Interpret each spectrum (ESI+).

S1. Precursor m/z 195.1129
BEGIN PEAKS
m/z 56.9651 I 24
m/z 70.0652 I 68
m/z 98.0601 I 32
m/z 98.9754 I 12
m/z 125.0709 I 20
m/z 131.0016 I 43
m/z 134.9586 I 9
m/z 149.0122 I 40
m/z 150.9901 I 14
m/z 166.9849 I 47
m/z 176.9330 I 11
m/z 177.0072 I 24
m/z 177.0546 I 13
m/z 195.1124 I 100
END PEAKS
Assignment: The ion is C10H15N2O2+. A better scan would help confirm this. RT 1.7 min.

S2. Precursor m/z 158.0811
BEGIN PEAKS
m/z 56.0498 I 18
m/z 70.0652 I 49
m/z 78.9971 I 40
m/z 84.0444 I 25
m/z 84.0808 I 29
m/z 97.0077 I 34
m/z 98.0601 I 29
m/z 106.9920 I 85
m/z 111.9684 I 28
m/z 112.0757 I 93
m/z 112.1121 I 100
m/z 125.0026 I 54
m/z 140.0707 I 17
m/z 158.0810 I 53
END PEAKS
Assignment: The ion is C7H12NO3+. RT 1.7 min.

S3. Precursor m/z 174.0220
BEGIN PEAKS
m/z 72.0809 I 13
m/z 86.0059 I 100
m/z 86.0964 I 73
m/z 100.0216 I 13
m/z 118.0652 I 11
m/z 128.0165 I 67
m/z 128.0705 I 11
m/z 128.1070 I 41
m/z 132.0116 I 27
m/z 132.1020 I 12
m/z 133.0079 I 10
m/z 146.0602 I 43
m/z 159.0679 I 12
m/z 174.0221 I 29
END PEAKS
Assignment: Ion formula probably C6H8NO3S+. RT 1.7 min.

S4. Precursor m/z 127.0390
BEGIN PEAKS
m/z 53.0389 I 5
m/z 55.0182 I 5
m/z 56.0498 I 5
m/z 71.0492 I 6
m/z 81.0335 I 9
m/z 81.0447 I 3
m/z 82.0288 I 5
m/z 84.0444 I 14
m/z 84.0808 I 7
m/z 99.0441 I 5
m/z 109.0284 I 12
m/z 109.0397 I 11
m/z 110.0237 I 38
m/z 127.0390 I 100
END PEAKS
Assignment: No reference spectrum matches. No confident formula. Neutral losses: H2O to 109.0284, CO to 99.0441, CH2O2 to 81.0335, C2H2O3 to 53.0389. Low-mass fragments fit 109.0284 C6H5O2+, 99.0441 C5H7O2+, 82.0288 C4H4NO+, 81.0447 C4H5N2+, 81.0335 C5H5O+, 71.0492 C4H7O+, 55.0182 C3H3O+, 53.0389 C4H5+. RT 1.7 min.

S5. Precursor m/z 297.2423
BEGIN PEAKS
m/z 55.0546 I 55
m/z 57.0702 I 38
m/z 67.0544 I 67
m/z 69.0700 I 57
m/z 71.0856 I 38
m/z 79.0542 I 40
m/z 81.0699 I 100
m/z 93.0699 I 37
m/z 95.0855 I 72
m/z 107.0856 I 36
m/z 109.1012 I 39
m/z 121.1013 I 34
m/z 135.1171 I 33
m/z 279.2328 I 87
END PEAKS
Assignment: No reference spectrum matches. No confident formula. Neutral losses: H2O to 279.2328. Low-mass fragments fit 135.1171 C10H15+, 121.1013 C9H13+, 109.1012 C8H13+, 107.0856 C8H11+, 95.0855 C7H11+, 93.0699 C7H9+, 81.0699 C6H9+, 79.0542 C6H7+, 71.0856 C5H11+, 69.0700 C5H9+, 67.0544 C5H7+, 57.0702 C4H9+, 55.0546 C4H7+. RT 1.8 min.

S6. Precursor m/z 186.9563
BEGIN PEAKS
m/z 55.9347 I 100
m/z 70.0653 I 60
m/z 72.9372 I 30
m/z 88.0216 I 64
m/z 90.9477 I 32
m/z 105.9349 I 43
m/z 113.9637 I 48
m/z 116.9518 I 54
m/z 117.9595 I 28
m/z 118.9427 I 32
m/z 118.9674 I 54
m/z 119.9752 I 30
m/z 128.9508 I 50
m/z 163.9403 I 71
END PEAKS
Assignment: Likely inorganic or metal-containing ion. A better scan would help confirm this. Confidence 0.78. RT 1.8 min.

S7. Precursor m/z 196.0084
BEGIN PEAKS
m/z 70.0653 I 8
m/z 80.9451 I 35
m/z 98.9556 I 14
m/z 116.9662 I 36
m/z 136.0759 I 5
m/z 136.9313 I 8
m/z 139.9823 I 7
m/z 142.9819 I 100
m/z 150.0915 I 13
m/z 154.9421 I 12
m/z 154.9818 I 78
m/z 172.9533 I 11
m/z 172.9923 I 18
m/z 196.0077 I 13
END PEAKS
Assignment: Likely inorganic or metal-containing ion. Confidence 0.80. RT 1.8 min.

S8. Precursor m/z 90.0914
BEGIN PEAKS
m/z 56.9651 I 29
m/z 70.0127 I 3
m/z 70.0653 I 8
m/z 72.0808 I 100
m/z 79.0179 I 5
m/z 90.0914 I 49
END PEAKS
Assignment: Tentatively Dimethylethanolamine, CN(C)CCO or a related isomer (C4H11NO, [M+H]+). Likely class: Organonitrogen compounds. Confidence 0.51. RT 1.8 min.
Structure candidates for C4H11NO [M+H]+, most likely first: 0.49 Dimethylethanolamine, CN(C)CCO | 0.51 not listed
Peaks: 72.0808 C4H10N+ | 90.0914 precursor

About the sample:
Organism or sample type: Mus musculus
Acquired on: Q Exactive
Setting: ileum
Time: 89 days post infection
Distance from anus: 10 cm
Material: small intestine tissue
Health: healthy
Method: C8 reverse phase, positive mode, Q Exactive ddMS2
Treatment: uninfected control
Data set: Mice GIMap Small-Intestine Positive
Repository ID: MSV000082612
